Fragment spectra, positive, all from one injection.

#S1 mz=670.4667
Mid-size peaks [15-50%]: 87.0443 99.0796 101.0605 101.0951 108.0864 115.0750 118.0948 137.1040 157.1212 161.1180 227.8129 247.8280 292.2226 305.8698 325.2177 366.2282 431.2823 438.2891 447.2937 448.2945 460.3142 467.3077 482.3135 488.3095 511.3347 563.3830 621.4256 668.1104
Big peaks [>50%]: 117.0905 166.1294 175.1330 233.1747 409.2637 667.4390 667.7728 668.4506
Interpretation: Fragments with one fitting formula: 161.1180 C8H17O3+, 101.0605 C5H9O2+, 87.0443 C4H7O2+. No confident formula. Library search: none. Retention time: 9.2 min.

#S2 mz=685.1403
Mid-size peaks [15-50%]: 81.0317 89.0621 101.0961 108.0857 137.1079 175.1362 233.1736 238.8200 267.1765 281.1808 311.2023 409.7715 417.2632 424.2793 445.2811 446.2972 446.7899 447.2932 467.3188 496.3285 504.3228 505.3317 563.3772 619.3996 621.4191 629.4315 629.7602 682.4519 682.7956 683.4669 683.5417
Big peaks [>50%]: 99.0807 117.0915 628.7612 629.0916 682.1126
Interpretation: Fragments with one fitting formula: 137.1079 C8H13N2+, 117.0915 C6H13O2+, 101.0961 C6H13O+, 99.0807 C6H11O+. No confident formula. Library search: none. Retention time: 9.2 min.

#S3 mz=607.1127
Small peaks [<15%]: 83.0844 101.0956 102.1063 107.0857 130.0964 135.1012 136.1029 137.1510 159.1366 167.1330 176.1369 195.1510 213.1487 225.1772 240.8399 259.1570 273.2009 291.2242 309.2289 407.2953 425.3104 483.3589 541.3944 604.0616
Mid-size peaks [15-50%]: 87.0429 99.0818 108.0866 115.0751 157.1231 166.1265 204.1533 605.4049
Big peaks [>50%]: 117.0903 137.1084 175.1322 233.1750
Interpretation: Fragments with one fitting formula: 157.1231 C9H17O2+, 135.1012 C6H15O3+, 107.0857 C8H11+. No confident formula. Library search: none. Retention time: 9.2 min.

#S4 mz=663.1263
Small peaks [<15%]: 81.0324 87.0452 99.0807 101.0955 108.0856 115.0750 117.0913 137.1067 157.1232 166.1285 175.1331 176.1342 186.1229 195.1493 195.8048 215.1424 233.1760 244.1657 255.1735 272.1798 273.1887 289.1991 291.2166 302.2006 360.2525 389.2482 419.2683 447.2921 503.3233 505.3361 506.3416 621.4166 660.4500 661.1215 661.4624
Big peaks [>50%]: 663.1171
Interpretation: Fragments with one fitting formula: 157.1232 C9H17O2+, 117.0913 C6H13O2+, 99.0807 C6H11O+. No confident formula. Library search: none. Retention time: 9.2 min.

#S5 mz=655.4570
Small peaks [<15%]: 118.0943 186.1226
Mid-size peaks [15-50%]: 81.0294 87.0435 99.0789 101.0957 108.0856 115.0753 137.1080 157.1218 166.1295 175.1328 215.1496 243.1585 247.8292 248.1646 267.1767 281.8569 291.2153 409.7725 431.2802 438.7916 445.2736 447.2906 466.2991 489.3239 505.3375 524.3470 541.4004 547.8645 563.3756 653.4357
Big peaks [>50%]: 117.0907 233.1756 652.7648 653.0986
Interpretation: Fragments with one fitting formula: 137.1080 C8H13N2+, 87.0435 C4H7O2+. No confident formula. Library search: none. Retention time: 9.2 min.

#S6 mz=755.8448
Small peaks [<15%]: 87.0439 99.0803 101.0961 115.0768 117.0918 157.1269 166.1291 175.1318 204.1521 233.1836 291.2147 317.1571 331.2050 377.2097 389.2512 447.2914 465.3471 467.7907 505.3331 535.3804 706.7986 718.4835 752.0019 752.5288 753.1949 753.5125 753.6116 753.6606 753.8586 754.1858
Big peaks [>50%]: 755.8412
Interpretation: Fragments with one fitting formula: 117.0918 C6H13O2+, 101.0961 C6H13O+, 87.0439 C4H7O2+. No confident formula. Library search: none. Retention time: 9.2 min.

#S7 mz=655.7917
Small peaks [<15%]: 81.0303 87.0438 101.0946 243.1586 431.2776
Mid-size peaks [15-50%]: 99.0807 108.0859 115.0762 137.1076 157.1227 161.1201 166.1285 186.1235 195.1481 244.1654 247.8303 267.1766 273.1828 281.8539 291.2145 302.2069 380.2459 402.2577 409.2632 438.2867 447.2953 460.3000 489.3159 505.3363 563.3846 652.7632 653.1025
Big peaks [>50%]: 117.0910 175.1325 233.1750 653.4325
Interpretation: Fragments with one fitting formula: 157.1227 C9H17O2+, 137.1076 C8H13N2+, 117.0910 C6H13O2+, 99.0807 C6H11O+, 87.0438 C4H7O2+. No confident formula. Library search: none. Retention time: 9.2 min.

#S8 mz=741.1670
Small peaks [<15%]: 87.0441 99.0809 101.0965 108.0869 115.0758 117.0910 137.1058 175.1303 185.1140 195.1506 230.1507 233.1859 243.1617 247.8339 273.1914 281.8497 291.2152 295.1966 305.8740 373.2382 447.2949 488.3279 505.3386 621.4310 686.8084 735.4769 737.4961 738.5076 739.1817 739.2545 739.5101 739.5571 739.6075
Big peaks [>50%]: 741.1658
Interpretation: Fragments with one fitting formula: 117.0910 C6H13O2+, 115.0758 C6H11O2+, 101.0965 C6H13O+, 99.0809 C6H11O+, 87.0441 C4H7O2+. No confident formula. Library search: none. Retention time: 9.2 min.

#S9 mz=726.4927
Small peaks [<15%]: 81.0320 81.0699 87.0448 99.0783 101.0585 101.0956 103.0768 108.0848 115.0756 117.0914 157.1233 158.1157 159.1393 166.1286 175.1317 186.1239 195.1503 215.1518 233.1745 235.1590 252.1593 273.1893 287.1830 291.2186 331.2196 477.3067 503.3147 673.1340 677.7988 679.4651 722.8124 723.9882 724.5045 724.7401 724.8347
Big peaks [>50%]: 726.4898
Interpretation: Fragments with one fitting formula: 117.0914 C6H13O2+, 115.0756 C6H11O2+, 87.0448 C4H7O2+, 81.0699 C6H9+. No confident formula. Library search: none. Retention time: 9.3 min.

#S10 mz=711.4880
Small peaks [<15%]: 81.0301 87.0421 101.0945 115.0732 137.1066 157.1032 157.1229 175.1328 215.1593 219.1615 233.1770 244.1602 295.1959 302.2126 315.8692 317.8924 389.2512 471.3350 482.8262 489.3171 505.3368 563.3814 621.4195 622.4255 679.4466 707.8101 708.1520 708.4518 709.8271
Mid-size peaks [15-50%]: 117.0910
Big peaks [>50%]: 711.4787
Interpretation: Fragments with one fitting formula: 157.1229 C9H17O2+, 117.0910 C6H13O2+. No confident formula. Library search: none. Retention time: 9.3 min.

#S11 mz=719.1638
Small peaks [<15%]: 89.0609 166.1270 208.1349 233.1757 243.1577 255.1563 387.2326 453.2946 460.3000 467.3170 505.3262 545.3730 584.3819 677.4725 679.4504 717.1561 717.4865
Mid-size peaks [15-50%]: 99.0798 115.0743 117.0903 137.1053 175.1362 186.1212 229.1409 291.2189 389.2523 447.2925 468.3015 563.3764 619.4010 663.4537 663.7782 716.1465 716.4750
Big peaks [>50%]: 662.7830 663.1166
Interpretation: Best ion formula, uncertain: C36H31O16+. A better scan would help confirm this. Much of the strong signal is not assigned to this ion. Retention time: 9.3 min.

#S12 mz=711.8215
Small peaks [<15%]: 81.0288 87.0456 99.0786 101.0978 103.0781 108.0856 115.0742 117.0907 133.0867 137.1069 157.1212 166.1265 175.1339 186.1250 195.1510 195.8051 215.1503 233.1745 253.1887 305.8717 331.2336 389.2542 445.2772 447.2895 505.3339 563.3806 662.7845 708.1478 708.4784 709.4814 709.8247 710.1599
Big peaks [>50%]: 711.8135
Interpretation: Fragments with one fitting formula: 137.1069 C8H13N2+, 133.0867 C6H13O3+. Possible markers: 133.0867 (polyethylene glycol unit). No confident formula. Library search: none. Retention time: 9.3 min.

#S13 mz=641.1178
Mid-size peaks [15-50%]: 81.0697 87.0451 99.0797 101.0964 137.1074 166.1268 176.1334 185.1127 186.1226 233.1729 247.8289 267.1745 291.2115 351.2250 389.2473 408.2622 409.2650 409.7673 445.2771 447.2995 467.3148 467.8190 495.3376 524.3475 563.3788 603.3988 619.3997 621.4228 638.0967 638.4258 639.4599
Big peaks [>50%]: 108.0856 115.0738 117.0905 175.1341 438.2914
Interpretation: Fragments with one fitting formula: 137.1074 C8H13N2+, 101.0964 C6H13O+, 81.0697 C6H9+. No confident formula. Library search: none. Retention time: 9.3 min.

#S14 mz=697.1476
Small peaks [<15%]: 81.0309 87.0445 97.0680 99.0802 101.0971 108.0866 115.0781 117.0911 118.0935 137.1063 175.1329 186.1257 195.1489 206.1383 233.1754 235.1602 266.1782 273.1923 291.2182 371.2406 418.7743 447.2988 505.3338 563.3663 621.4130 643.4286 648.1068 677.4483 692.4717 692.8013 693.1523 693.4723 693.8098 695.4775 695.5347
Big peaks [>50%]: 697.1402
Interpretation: Fragments with one fitting formula: 117.0911 C6H13O2+, 87.0445 C4H7O2+. No confident formula. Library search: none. Retention time: 9.3 min.

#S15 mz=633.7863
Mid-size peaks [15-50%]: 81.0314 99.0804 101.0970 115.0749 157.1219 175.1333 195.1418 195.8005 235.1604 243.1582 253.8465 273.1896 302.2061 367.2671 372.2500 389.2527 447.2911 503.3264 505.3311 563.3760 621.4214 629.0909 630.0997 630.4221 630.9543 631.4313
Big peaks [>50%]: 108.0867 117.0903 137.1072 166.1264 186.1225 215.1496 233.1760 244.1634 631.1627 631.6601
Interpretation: Fragments with one fitting formula: 137.1072 C8H13N2+, 99.0804 C6H11O+. No confident formula. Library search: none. Retention time: 9.3 min.

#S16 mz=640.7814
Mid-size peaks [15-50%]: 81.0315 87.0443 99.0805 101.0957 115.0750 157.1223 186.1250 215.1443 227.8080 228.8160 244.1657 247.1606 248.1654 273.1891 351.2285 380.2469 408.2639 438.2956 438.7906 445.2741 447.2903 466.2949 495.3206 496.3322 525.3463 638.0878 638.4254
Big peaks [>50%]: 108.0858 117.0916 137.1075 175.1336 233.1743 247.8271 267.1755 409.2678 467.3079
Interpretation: Fragments with one fitting formula: 157.1223 C9H17O2+, 137.1075 C8H13N2+, 117.0916 C6H13O2+, 99.0805 C6H11O+, 87.0443 C4H7O2+. No confident formula. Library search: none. Retention time: 9.3 min.
